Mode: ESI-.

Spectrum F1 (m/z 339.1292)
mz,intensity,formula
59.014,100,C2H3O2-
71.014,7,C3H3O2-
78.959,5,
85.030,7,C4H5O2-
177.019,3,
247.082,8,
-> Ion formula probably C13H23O10-. Estimated probability 0.55. Collision energy 27.5.

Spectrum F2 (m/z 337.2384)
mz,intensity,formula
59.014,2,C2H3O2-
77.075,1,
158.941,1,
174.819,1,
229.736,1,
305.212,9,C19H29O3-
337.238,100,C20H33O4- (precursor)
-> Likely formula C20H34O4 ([M-H]-, ion C20H33O4-). Estimated probability 0.78. Collision energy 27.5.

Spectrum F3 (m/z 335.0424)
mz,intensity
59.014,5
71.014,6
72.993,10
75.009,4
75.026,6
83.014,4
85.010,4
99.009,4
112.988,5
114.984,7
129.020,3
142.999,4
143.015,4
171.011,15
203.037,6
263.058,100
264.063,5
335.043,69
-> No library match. No formula scored well. Small ions: 72.993 C2HO3-, 71.014 C3H3O2-. Collision energy 27.5.

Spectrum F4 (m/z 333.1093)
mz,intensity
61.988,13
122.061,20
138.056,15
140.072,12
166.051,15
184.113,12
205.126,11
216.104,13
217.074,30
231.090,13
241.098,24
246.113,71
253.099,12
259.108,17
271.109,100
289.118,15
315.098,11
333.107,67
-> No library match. No formula scored well. Mass differences fit C2H2O3 to 259.108. Small ions: 140.072 C7H10NO2-, 138.056 C7H8NO2-, 122.061 C7H8NO-. Collision energy 27.5.

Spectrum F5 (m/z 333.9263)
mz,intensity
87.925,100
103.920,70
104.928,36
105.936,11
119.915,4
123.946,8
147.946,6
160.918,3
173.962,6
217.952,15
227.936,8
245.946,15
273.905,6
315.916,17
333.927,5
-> Reads as inorganic or metal-containing ion. Estimated probability 0.80. Collision energy 27.5.

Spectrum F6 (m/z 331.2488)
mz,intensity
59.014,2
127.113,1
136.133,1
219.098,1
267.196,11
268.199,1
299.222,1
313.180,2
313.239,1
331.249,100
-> Likely formula C18H36O5 ([M-H]-, ion C18H35O5-). Collision energy 27.5.

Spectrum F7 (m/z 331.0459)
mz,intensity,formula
65.003,9,C4HO-
83.014,5,C4H3O2-
107.014,16,
151.004,100,
152.007,4,
178.999,12,
211.025,47,C9H7O6-
-> Tentatively COC(=O)C(=O)c1c(O)cc(O)cc1OC(=O)c1ccc(O)cc1 or a related isomer (C16H12O8, [M-H]-). Estimated probability 0.51. Collision energy 27.5.
Possible structures for C16H12O8 [M-H]- (probability): COC(=O)C(=O)c1c(O)cc(O)cc1OC(=O)c1ccc(O)cc1 (41%); COC1(C(=O)c2ccc(O)c(O)c2)Oc2cc(O)cc(O)c2C1=O (5%); something else (54%)

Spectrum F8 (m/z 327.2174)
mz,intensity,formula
59.014,15,C2H3O2-
69.034,3,C4H5O-
96.960,4,
106.066,2,
111.081,4,C7H11O-
119.087,4,C9H11-
137.097,12,C9H13O-
169.123,4,C10H17O2-
171.103,40,C9H15O3-
172.106,3,
197.118,26,C11H17O3-
199.134,3,C11H19O3-
201.113,8,C10H17O4-
211.134,3,C12H19O3-
239.165,7,
291.197,3,C18H27O3-
309.207,10,C18H29O4-
327.218,100,C18H31O5- (precursor)
-> Likely formula C18H32O5 ([M-H]-, ion C18H31O5-). Likely class: Fatty Acyls. Estimated probability 0.96. Collision energy 27.5.

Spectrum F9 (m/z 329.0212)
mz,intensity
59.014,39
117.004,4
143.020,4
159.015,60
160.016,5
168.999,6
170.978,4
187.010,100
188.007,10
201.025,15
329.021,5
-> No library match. Ranked ion formulas (unconfirmed): C13H8F3N2O3S- 0.09. Small ions: 59.014 C2H3O2-. Collision energy 27.5.

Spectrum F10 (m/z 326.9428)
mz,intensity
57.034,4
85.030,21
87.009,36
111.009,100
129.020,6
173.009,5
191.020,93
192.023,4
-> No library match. No formula scored well. Small ions: 111.009 C5H3O3-, 87.009 C3H3O3-, 85.030 C4H5O2-. Collision energy 27.5.

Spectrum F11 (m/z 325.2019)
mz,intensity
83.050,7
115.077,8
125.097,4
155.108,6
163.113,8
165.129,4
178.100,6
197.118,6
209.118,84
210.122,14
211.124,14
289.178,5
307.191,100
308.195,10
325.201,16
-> Likely formula C18H30O5 ([M-H]-, ion C18H29O5-). Collision energy 27.5.

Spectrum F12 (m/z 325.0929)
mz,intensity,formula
59.014,7,C2H3O2-
71.014,3,
117.035,19,C8H5O-
119.050,5,C8H7O-
145.030,100,C9H5O2-
146.033,5,
163.040,10,C9H7O3-
187.040,4,C11H7O3-
193.050,3,
325.093,7,C15H17O8- (precursor)
-> Tentatively O=C(C=Cc1ccc(O)cc1)OC1C(O)OC(CO)C(O)C1O or a related isomer (C15H18O8, [M-H]-). Likely class: Cinnamic acids and derivatives. Estimated probability 0.52. Collision energy 27.5.
Possible structures for C15H18O8 [M-H]- (probability): O=C(C=Cc1ccc(O)cc1)OC1C(O)OC(CO)C(O)C1O (22%); O=C(C=Cc1ccc(O)cc1)OC1C(CO)OC(O)C(O)C1O (3%); something else (75%)

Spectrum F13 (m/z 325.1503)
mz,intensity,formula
59.014,100,C2H3O2-
71.014,10,C3H3O2-
72.993,11,C2HO3-
73.029,7,C3H5O2-
83.014,3,
85.029,5,C4H5O2-
89.024,4,C3H5O3-
101.024,20,C4H5O3-
134.047,11,
135.045,4,C8H7O2-
161.046,5,C6H9O5-
163.025,17,C5H7O6-
265.129,11,
-> Likely formula C11H22O7 ([M+CH3COO]-, ion C13H25O9-). Estimated probability 0.83. Collision energy 27.5.

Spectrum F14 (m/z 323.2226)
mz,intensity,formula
97.029,1,C5H5O2-
123.081,1,C8H11O-
125.097,5,C8H13O-
127.076,2,C7H11O2-
163.113,3,C11H15O-
165.092,2,C10H13O2-
177.128,1,
179.109,1,C11H15O2-
181.123,2,C11H17O2-
197.118,5,C11H17O3-
221.118,4,C13H17O3-
239.128,4,
291.196,10,
292.199,1,
305.214,1,C19H29O3-
307.192,1,C18H27O4-
308.199,7,C18H28O4-•
323.223,100,C19H31O4- (precursor)
-> Likely formula C19H32O4 ([M-H]-, ion C19H31O4-). Estimated probability 0.98. Collision energy 27.5.

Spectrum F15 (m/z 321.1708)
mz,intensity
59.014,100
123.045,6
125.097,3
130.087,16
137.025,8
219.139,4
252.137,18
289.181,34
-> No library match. Ranked ion formulas (unconfirmed): C18H25O5- 0.88. Top candidate: [M-H]- of C18H26O5. If C18H25O5-: main product ions: 219.139 C14H19O2-, 137.025 C7H5O3-, 123.045 C7H7O2-, 59.014 C2H3O2-. Collision energy 27.5.

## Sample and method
Source given for the study: Begonia cucullata
MS platform: Q Exactive
Project: Reference metabolome of Begonia cucullata, several tissues, redundant spectra removed
